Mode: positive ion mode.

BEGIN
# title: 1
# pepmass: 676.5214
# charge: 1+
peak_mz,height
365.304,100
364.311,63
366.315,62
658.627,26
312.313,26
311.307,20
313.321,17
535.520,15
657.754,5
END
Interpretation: Tentative composition C37H73NO7P+. The selected precursor is its M+2 isotope peak. RT 1215 s.

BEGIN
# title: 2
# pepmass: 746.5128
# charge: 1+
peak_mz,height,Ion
184.075,100,
703.472,77,C39H69NaO7P+ loss of C2H5N
164.009,59,C2H8NNaO4P+
605.494,56,
120.967,37,
463.225,27,C23H37NaO6P+
279.270,20,C19H35O+
583.512,13,C39H67O3+ loss of C2H7NNaO4P
145.999,11,C2H6NNaO3P+
185.078,11,
746.512,9,C41H74NNaO7P+ precursor
623.505,7,
417.240,7,C19H39NaO6P+
95.086,5,C7H11+
386.246,5,C18H38NNaO4P+
121.102,5,C9H13+
97.065,4,C6H9O+
176.993,4,
END
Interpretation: Tentative composition C41H74NNaO7P+. RT 1217 s.

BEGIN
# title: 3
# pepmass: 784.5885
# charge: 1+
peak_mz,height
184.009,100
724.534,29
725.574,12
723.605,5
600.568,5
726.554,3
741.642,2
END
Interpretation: Tentative composition C44H83NO8P+. RT 1218 s.

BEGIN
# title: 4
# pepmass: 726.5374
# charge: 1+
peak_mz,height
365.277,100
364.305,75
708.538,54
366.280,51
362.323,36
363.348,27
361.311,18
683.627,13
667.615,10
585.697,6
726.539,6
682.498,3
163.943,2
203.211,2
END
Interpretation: Tentative composition C41H75NO7P+. The selected precursor is its M+2 isotope peak. RT 1219 s.

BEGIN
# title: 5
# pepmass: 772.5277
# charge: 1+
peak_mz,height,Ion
184.074,100,
164.009,31,C2H8NNaO4P+
120.967,27,
631.509,20,
729.486,19,C41H71NaO7P+ loss of C2H5N
489.240,11,C25H39NaO6P+
279.270,10,C19H35O+
145.998,5,C2H6NNaO3P+
609.527,5,C41H69O3+ loss of C2H7NNaO4P
95.086,4,C7H11+
185.078,4,
649.520,4,
463.224,4,
176.993,3,
417.240,3,
121.102,3,
109.102,3,
97.065,3,
END
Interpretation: Tentative composition C43H76NNaO7P+. RT 1226 s.

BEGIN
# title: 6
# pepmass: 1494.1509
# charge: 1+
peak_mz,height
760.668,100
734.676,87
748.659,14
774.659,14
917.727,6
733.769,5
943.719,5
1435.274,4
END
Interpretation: Tentative composition C80H164N2NaO16P2+. Another ion of the same compound would help confirm this. Some main peaks are unassigned, so the spectrum may be mixed. RT 1227 s.

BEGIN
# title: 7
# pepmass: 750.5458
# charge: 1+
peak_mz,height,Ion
364.302,100,C26H38N+
390.313,64,
387.320,62,
732.599,24,
361.348,16,C25H45O+
609.504,4,
END
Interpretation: Tentative composition C43H77NO7P+. A better scan would help confirm this. RT 1230 s.

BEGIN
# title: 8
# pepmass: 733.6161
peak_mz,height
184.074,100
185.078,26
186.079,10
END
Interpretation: Tentative composition C41H84N2O6P+. The selected precursor is its M+2 isotope peak. RT 1234 s.

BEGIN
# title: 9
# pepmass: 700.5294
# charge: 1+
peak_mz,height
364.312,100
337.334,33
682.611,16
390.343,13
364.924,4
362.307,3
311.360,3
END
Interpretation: Tentative composition C39H75NO7P+. A better scan would help confirm this. RT 1239 s.

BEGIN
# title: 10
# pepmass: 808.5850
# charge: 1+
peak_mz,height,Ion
146.983,100,C2H5NaO4P+
625.520,78,
603.538,45,C39H71O4+
749.513,25,C41H75NaO8P+ loss of C3H9N
808.587,10,C44H84NNaO8P+ precursor
467.256,7,C23H41NaO6P+
265.254,5,C18H33O+
184.074,3,
504.348,2,
END
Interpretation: The ion is C44H84NNaO8P+. RT 1245 s.

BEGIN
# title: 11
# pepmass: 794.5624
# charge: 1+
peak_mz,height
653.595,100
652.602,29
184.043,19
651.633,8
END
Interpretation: Tentative composition C45H79NO8P+. The selected precursor is its M+2 isotope peak. RT 1247 s.

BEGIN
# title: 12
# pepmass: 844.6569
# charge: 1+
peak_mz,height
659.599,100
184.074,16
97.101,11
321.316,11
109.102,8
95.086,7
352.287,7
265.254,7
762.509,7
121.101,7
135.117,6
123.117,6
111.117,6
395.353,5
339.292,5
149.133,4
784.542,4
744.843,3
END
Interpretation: Low-mass fragments fit 135.117 C10H15+, 123.117 C9H15+, 121.101 C9H13+, 111.117 C8H15+, 109.102 C8H13+, 97.101 C7H13+, 95.086 C7H11+. RT 1255 s.

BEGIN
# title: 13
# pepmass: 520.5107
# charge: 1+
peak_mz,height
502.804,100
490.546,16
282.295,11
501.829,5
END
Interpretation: Tentative composition C34H66NO2+. Some main peaks are unassigned, so the spectrum may be mixed. RT 1256 s.

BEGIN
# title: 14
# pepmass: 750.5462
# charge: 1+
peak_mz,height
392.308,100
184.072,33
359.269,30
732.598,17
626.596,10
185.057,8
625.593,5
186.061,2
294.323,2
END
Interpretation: Tentative composition C43H77NO7P+. RT 1257 s.

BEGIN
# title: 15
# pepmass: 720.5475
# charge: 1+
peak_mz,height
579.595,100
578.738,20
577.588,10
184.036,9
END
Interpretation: Tentative composition C39H77NO8P+. The selected precursor is its M+2 isotope peak. RT 1269 s.

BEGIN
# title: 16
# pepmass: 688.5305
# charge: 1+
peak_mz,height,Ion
364.277,100,C26H36O+•
378.295,33,
325.308,29,
670.680,25,
350.277,23,
339.317,8,
311.265,7,
END
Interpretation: Tentatively the lipid PE 33:0 (C38H76NO8P, [M+H-H2O]+). A better scan would help confirm this. RT 1269 s.

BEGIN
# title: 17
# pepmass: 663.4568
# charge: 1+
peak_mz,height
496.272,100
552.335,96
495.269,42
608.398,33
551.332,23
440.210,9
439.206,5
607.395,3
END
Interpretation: Likely Tris(2,4-di-tert-butylphenyl)phosphate, CC(C)(C)c1ccc(OP(=O)(Oc2ccc(C(C)(C)C)cc2C(C)(C)C)Oc2ccc(C(C)(C)C)cc2C(C)(C)C)c(C(C)(C)C)c1 (C42H63O4P, [M+H]+). RT 1280 s.

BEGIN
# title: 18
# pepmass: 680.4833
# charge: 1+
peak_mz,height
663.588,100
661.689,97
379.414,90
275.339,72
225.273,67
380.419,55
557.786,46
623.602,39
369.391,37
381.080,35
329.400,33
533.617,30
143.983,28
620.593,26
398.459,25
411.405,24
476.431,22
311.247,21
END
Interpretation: The ion is C42H67NO4P+. Another ion of the same compound would help confirm this. Some main peaks are unassigned, so the spectrum may be mixed. RT 1280 s.

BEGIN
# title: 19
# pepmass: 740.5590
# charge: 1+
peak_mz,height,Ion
146.983,100,C2H5NaO4P+
681.487,70,C37H71NaO7P+ loss of C3H9N
279.270,34,C19H35O+
535.512,24,C35H67O3+
557.494,10,
740.560,10,C40H80NNaO7P+ precursor
95.086,7,C7H11+
164.009,6,C2H8NNaO4P+
599.505,5,
121.102,5,C9H13+
577.523,5,C37H69O4+ loss of C3H11NNaO3P
97.065,5,C6H9O+
109.102,5,C8H13+
135.118,4,C10H15+
120.967,4,
97.102,3,
123.117,3,
107.086,2,
END
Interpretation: Likely formula C40H80NO7P ([M+Na]+, ion C40H80NNaO7P+). RT 1283 s.

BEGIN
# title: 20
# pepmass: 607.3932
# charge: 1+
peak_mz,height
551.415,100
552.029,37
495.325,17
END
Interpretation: Tentative composition C38H56O4P+. A better scan would help confirm this. RT 1284 s.

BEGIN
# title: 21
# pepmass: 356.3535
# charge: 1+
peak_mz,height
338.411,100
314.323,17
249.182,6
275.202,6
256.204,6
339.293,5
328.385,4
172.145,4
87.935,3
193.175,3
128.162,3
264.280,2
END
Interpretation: Tentative composition C22H46NO2+. Some main peaks are unassigned, so the spectrum may be mixed. RT 1284 s.

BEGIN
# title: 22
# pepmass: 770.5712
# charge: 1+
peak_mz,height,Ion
184.074,100,C5H15NO4P+
629.553,15,C41H73O4+ loss of C2H8NO4P
146.983,11,
565.522,5,C36H69O4+
587.504,5,
END
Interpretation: Tentative composition C43H81NO8P+. A better scan would help confirm this. RT 1286 s.

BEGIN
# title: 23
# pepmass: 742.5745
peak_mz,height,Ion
683.502,100,C37H73NaO7P+ loss of C3H9N
537.527,35,C35H69O3+
742.576,31,C40H82NNaO7P+ precursor
146.983,20,C2H5NaO4P+
559.509,10,C35H68NaO3+ loss of C5H14NO4P
END
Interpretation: Likely formula C40H82NO7P ([M+Na]+, ion C40H82NNaO7P+). RT 1294 s.

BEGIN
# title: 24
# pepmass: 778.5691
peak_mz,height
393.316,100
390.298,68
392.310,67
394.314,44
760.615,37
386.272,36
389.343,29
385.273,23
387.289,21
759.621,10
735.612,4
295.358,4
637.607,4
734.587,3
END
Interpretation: Tentative composition C45H79NO7P+. The selected precursor is its M+2 isotope peak. RT 1299 s.

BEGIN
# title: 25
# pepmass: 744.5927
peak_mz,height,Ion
603.565,100,
184.052,69,C12H8O2+•
684.556,30,
685.543,13,
504.497,4,
683.585,3,
604.170,3,
END
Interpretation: Tentative composition C42H83NO7P+. RT 1305 s.

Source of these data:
Organism or sample type: Homo sapiens
Instrument: LTQ Orbitrap Velos
Treatment: viral protein NSP12 plasmid
Material: cells
Time: 48 h
Strain: HEK293T
Dataset: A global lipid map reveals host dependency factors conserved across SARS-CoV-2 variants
